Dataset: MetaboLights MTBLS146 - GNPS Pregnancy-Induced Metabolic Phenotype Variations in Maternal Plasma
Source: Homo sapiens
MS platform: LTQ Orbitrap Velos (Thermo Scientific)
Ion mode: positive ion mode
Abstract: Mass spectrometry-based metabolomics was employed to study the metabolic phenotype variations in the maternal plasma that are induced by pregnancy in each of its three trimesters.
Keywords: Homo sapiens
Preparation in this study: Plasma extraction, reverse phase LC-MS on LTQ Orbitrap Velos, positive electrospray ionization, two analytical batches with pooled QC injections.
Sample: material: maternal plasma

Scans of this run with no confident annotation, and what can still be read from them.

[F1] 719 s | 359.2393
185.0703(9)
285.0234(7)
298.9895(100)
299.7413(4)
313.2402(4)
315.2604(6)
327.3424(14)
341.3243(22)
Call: Reads as siloxane background ion. A better scan would help confirm this. Confidence 0.93.

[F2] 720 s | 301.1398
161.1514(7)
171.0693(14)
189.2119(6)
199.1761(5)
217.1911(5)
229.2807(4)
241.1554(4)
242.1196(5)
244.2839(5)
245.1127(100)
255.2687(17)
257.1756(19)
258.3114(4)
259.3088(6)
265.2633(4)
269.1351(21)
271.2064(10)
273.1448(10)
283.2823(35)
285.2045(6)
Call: Tentative composition C16H22NaO4+. This ion alone may not settle the call.

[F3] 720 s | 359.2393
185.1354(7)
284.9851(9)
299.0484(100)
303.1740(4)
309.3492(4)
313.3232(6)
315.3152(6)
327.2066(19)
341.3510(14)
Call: Reads as siloxane background ion. A better scan would help confirm this. Confidence 0.93.

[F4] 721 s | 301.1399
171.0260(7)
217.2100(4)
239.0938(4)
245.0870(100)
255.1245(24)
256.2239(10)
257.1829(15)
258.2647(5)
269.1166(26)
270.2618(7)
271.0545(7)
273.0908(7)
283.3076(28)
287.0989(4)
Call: The ion is C16H22NaO4+. This ion alone may not settle the call. Some main peaks are unassigned, so the spectrum may be mixed.

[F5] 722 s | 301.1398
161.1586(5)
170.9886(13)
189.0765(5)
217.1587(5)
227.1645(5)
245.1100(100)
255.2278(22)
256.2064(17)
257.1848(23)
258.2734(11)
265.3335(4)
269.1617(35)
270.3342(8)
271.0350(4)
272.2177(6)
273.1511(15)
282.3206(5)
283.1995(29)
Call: Tentative composition C16H22NaO4+. This ion alone may not settle the call. Some main peaks are unassigned, so the spectrum may be mixed.

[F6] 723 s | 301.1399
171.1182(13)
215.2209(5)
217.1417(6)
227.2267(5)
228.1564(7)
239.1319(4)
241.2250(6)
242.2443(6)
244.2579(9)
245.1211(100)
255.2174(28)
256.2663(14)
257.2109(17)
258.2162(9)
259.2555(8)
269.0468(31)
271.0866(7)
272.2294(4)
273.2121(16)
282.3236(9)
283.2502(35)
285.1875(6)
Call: Tentative composition C16H22NaO4+. This ion alone may not settle the call. Some main peaks are unassigned, so the spectrum may be mixed.

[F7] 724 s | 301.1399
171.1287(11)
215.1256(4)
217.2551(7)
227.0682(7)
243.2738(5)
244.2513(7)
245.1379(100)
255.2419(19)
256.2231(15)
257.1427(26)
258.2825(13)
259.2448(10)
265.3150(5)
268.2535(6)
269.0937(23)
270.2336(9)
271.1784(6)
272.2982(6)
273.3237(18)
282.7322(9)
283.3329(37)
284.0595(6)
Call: Tentative composition C16H22NaO4+. This ion alone may not settle the call. Some main peaks are unassigned, so the spectrum may be mixed.

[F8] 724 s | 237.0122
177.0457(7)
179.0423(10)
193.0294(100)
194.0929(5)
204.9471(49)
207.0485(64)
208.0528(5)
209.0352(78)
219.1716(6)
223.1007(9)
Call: Reads as inorganic or metal-containing ion. A better scan would help confirm this. Confidence 0.78.

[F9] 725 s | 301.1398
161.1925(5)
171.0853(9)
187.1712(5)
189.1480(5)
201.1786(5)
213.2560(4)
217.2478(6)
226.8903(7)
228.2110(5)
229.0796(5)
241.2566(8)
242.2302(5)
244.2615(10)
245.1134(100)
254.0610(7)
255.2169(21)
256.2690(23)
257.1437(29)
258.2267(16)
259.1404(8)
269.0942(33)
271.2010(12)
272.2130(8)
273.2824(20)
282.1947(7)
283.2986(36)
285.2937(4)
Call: Tentative composition C16H22NaO4+. This ion alone may not settle the call. Some main peaks are unassigned, so the spectrum may be mixed.

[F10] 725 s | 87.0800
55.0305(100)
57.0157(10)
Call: Tentative composition C5H11O+. A better scan would help confirm this. Some main peaks are unassigned, so the spectrum may be mixed.

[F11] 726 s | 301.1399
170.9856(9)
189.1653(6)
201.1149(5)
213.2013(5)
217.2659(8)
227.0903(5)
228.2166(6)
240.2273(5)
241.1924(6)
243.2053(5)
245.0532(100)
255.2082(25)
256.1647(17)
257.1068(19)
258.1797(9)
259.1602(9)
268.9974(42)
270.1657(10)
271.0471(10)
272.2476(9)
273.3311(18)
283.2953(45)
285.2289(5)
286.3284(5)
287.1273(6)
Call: Tentative composition C16H22NaO4+. This ion alone may not settle the call. Some main peaks are unassigned, so the spectrum may be mixed.

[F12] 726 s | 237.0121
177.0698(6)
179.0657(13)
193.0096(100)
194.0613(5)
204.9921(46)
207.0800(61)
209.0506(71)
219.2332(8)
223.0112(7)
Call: Reads as inorganic or metal-containing ion. A better scan would help confirm this. Confidence 0.76.

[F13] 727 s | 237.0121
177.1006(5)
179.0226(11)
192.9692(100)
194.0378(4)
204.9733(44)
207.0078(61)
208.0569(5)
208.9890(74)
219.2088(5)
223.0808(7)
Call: Reads as inorganic or metal-containing ion. A better scan would help confirm this. Confidence 0.78.

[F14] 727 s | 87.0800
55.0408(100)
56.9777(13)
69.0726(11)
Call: Tentative composition C5H11O+. A better scan would help confirm this. Some main peaks are unassigned, so the spectrum may be mixed.

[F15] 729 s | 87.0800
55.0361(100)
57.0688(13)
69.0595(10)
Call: The ion is C5H11O+. A better scan would help confirm this. Some main peaks are unassigned, so the spectrum may be mixed.

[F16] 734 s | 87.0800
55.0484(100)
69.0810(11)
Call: Tentative composition C5H11O+. A better scan would help confirm this. Some main peaks are unassigned, so the spectrum may be mixed.

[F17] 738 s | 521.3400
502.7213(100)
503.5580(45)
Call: Tentative composition C26H51NO7P+. The selected precursor is its M+1 isotope peak.

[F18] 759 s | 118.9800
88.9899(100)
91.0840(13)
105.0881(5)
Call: Reads as inorganic or metal-containing ion. A better scan would help confirm this. Confidence 0.78.

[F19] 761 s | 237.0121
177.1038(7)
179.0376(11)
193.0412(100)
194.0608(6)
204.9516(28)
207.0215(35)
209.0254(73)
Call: Reads as inorganic or metal-containing ion. A better scan would help confirm this. Confidence 0.70.
